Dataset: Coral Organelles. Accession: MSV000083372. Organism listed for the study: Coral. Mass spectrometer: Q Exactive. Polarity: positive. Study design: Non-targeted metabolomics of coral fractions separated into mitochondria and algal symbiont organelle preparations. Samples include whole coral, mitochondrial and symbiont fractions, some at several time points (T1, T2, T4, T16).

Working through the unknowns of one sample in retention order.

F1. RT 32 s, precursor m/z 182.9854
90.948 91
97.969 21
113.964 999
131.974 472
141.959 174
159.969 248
Likely inorganic or metal-containing ion. Estimated probability 0.80.

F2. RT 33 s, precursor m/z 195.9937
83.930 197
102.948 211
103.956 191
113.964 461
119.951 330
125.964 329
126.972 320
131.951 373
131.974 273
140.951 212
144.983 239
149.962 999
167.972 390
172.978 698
Likely inorganic or metal-containing ion. Estimated probability 0.80.

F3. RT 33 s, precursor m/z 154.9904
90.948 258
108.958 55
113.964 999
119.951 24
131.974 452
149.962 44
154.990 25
Likely inorganic or metal-containing ion. Estimated probability 0.80.

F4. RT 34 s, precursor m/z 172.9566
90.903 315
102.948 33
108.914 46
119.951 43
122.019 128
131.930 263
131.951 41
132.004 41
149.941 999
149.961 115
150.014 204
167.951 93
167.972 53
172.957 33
Reads as iron adduct ion (FeC4H6N2Cl+). Estimated probability 0.97.

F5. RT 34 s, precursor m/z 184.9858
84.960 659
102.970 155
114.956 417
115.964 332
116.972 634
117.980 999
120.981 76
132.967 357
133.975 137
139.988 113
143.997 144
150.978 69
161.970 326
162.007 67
Likely inorganic or metal-containing ion. Estimated probability 0.80.

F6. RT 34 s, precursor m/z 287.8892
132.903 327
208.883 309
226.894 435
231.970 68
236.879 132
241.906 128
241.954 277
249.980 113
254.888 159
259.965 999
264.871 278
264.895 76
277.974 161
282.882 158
Likely inorganic or metal-containing ion. Estimated probability 0.80.

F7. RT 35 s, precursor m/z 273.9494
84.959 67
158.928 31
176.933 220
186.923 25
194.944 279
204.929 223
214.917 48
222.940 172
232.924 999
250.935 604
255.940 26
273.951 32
Likely inorganic or metal-containing ion. Estimated probability 0.80.

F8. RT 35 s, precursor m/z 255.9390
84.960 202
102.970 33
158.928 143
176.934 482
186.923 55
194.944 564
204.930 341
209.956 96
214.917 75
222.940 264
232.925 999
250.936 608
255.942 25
Likely inorganic or metal-containing ion. Estimated probability 0.80.

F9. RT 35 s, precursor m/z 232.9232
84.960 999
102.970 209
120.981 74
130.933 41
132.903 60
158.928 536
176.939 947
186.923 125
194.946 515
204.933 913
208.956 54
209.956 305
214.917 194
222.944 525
Likely inorganic or metal-containing ion. Estimated probability 0.80.

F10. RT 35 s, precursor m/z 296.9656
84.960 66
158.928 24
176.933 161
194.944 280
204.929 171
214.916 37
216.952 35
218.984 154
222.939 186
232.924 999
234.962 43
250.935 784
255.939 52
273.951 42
Likely inorganic or metal-containing ion. Estimated probability 0.80.

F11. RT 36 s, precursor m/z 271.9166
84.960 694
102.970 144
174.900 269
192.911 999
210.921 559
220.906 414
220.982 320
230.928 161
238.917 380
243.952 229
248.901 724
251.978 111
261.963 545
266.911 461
Likely inorganic or metal-containing ion. Estimated probability 0.80.

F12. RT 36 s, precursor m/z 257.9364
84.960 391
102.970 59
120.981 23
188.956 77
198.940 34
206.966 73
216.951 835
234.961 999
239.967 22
Likely inorganic or metal-containing ion. Estimated probability 0.65.

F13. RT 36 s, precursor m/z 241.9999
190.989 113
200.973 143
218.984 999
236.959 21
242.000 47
Likely inorganic or metal-containing ion. Estimated probability 0.80.

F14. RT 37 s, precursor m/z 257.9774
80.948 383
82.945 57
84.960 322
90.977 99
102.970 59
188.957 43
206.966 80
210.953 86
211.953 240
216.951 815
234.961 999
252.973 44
Likely inorganic or metal-containing ion. Estimated probability 0.80.

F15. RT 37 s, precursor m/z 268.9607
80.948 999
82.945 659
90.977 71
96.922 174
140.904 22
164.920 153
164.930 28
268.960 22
Likely inorganic or metal-containing ion. Estimated probability 0.80.

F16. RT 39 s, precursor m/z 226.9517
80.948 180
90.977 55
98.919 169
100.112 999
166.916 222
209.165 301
Reads as salt cluster ion (C3H3O6Na4+). This scan alone may not settle the call. Estimated probability 0.95.

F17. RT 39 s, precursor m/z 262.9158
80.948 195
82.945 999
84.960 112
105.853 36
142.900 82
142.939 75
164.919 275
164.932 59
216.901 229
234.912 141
Likely inorganic or metal-containing ion. Estimated probability 0.80.

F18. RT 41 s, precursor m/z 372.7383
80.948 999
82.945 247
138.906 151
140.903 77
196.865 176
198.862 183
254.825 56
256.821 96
Likely inorganic or metal-containing ion. Estimated probability 0.80.

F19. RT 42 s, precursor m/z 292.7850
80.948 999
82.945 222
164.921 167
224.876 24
Likely inorganic or metal-containing ion. Estimated probability 0.80.

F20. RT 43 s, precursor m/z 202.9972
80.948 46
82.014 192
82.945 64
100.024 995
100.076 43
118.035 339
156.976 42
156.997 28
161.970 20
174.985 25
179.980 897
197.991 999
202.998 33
Reads as magnesium adduct ion (MgC4H7N2O4S+). Estimated probability 0.50.

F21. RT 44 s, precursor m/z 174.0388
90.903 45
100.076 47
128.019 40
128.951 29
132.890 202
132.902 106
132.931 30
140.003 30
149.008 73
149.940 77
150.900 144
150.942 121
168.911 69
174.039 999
The ion is C5H5N5NaO+. Another ion of the same compound would help confirm this.

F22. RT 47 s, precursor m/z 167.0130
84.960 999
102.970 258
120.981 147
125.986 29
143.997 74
Likely inorganic or metal-containing ion. Estimated probability 0.80.

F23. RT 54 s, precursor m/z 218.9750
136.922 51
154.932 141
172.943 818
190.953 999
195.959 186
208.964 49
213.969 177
Likely inorganic or metal-containing ion. Estimated probability 0.80.

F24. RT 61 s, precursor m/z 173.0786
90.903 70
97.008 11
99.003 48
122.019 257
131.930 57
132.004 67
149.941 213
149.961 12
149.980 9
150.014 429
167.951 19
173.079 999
The ion is C6H14NaO4+. Another ion of the same compound would help confirm this.

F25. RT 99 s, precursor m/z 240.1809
89.060 459 (C4H9O2+)
107.070 61 (C4H11O3+ (piece *OCCOCCO))
133.086 304
151.096 47 (C6H15O4+ (piece *OCCOCCOCCO))
177.112 75 (C8H17O4+)
195.123 999 (C8H19O5+)
Likely 3,6,9,12-Tetraoxatetradecan-1-ol, CCOCCOCCOCCOCCO (C10H22O5, [M+NH4]+). Estimated probability 0.73.
Possible structures for C10H22O5 [M+NH4]+ (probability): 73% 3,6,9,12-Tetraoxatetradecan-1-ol, CCOCCOCCOCCOCCO | 27% other

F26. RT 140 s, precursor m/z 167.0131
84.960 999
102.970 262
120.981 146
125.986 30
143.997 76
Likely inorganic or metal-containing ion. Estimated probability 0.80.

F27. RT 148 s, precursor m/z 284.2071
89.060 544 (C4H9O2+)
133.086 509 (C6H13O3+)
151.097 35
177.113 95
195.123 25
239.149 999 (C10H23O6+)
284.205 31 (C12H30NO6+ precursor)
[M+NH4]+ of C12H26O6; best candidate, uncertain: 3,6,9,12,15-Pentaoxaheptadecan-1-ol, CCOCCOCCOCCOCCOCCO. Likely class: Organooxygen compounds. Estimated probability 0.55.
Possible structures for C12H26O6 [M+NH4]+ (probability): 55% 3,6,9,12,15-Pentaoxaheptadecan-1-ol, CCOCCOCCOCCOCCOCCO | 45% other

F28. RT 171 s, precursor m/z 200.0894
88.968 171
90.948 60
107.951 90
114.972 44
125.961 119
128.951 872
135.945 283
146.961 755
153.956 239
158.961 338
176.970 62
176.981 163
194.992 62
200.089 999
Likely inorganic or metal-containing ion. Estimated probability 0.80.

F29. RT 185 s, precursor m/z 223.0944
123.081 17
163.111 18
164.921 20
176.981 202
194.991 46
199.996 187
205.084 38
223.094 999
Best ion formula, uncertain: C10H16NaO4+.
